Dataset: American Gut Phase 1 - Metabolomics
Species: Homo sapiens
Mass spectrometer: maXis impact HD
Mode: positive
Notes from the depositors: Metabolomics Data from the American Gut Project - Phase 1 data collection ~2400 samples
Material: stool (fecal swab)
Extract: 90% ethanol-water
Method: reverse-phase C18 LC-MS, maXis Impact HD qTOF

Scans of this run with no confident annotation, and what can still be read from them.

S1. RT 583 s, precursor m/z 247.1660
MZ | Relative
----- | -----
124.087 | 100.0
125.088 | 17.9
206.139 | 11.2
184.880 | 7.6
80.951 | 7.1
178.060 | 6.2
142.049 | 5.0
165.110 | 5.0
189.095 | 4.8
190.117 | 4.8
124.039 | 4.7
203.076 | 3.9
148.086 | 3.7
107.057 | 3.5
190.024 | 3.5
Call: Tentative composition C12H19N6+. A better scan would help confirm this. Confidence 0.90.
Fragment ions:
  206.139 C10H16N5+ (loss of C2H3N)
  124.087 C6H10N3+ (loss of C6H9N3)

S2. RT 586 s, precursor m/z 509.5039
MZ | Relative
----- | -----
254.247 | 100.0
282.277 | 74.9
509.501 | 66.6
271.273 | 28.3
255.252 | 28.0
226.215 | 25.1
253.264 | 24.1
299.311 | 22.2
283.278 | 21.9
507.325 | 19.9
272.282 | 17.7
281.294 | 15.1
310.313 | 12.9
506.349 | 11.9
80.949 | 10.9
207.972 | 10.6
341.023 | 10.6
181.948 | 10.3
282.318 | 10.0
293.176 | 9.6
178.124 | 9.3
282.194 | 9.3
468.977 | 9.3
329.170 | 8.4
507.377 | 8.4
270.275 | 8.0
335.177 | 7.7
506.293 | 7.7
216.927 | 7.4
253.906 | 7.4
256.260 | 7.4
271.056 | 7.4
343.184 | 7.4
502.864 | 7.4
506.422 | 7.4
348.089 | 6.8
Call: Tentative composition C32H65N2O2+. A better scan would help confirm this.

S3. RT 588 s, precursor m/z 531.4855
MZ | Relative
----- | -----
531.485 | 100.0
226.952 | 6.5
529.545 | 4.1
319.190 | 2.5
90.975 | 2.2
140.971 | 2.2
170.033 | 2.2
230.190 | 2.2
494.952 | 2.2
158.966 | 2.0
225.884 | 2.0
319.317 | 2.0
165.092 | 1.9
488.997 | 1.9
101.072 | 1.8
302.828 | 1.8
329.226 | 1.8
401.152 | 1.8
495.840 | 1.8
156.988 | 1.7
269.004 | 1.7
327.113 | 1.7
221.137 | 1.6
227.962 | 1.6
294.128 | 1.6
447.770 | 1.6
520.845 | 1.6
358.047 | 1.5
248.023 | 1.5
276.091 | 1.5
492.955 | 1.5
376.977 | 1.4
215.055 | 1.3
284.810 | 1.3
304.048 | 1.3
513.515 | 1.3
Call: Tentative composition C32H64N2NaO2+. Another ion of the same compound would help confirm this.

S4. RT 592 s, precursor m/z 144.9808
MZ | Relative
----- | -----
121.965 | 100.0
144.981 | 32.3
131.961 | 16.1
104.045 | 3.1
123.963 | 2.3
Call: Likely inorganic or metal-containing ion. Confidence 0.80.

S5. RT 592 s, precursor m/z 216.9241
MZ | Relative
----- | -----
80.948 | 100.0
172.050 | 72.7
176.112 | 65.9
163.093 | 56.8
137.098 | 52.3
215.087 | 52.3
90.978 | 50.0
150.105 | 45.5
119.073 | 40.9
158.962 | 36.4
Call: Reads as salt cluster ion (C2O2ClF3Na3+). A better scan would help confirm this. Confidence 0.95.

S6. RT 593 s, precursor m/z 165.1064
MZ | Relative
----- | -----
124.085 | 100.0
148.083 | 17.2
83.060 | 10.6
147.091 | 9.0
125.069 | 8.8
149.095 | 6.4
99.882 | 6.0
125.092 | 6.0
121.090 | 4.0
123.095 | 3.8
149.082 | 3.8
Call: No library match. Formula: undetermined.

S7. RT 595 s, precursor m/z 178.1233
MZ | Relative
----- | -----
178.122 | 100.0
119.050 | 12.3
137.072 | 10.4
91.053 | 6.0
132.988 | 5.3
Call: Tentative composition C11H16NO+. A better scan would help confirm this.

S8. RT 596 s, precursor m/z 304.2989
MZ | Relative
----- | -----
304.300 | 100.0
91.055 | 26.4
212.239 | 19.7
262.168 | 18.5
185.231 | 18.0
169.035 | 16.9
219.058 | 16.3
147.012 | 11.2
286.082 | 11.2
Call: Tentative composition C21H38N+.

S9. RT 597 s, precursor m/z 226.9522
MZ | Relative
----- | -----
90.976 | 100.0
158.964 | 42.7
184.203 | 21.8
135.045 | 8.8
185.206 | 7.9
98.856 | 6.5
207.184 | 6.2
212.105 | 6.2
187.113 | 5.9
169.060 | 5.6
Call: Reads as salt cluster ion (C3HO4F3Na3+). Confidence 0.97.

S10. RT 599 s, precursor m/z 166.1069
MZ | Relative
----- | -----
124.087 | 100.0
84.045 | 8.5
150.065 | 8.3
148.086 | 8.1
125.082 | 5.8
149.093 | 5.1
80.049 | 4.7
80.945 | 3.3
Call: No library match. Formula: undetermined.

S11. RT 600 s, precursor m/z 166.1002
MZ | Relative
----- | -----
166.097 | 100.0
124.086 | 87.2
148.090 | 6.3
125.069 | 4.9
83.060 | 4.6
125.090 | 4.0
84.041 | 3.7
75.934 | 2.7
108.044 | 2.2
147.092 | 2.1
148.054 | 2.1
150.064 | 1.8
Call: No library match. Formula: undetermined.

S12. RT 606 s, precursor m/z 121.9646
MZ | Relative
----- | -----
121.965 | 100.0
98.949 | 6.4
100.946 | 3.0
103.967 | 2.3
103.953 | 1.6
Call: Likely inorganic or metal-containing ion. Confidence 0.80.

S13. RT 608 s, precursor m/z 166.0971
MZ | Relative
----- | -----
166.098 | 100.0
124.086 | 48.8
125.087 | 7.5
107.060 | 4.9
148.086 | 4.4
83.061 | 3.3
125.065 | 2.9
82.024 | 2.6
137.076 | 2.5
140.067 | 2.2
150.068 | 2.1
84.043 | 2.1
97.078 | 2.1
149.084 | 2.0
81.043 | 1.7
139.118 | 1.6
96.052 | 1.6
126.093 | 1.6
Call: Ion C8H12N3O+, likely [M+H]+ of C8H11N3O; structure open. Likely class: Organonitrogen compounds. A better scan would help confirm this. Confidence 0.89.
Fragment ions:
  166.098 precursor
  148.086 C8H10N3+ (loss of H2O)
  124.086 C6H10N3+ (loss of C2H2O)
  107.060 C6H7N2+ (loss of C2H5NO)
  84.043 C4H6NO+ (loss of C4H6N2)
Chance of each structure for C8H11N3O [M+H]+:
  0.06 N-(2,5-dimethylpyrimidin-4-yl)acetamide, CC(=O)Nc1nc(C)ncc1C (in silico)
  0.05 N-(2,6-dimethylpyrimidin-4-yl)acetamide, CC(=O)Nc1cc(C)nc(C)n1 (in silico)
  0.05 N-(4,6-dimethylpyrimidin-2-yl)acetamide, CC(=O)Nc1nc(C)cc(C)n1
  0.84 none of these

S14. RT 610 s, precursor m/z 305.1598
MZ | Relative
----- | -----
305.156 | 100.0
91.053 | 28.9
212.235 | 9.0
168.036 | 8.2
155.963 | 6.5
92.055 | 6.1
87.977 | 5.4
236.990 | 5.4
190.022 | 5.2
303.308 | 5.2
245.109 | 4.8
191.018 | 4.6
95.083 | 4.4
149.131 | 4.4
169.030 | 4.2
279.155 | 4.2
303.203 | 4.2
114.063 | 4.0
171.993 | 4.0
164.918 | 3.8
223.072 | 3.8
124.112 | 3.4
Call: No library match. Formula: undetermined. Low-mass fragments fit 124.112 C8H14N+, 91.053 C7H7+. Commonly read as 91.053 (benzyl or tropylium), though other structures fit.

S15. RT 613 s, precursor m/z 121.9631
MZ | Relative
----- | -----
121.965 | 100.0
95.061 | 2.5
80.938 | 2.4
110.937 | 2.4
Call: Likely inorganic or metal-containing ion. A better scan would help confirm this. Confidence 0.75.
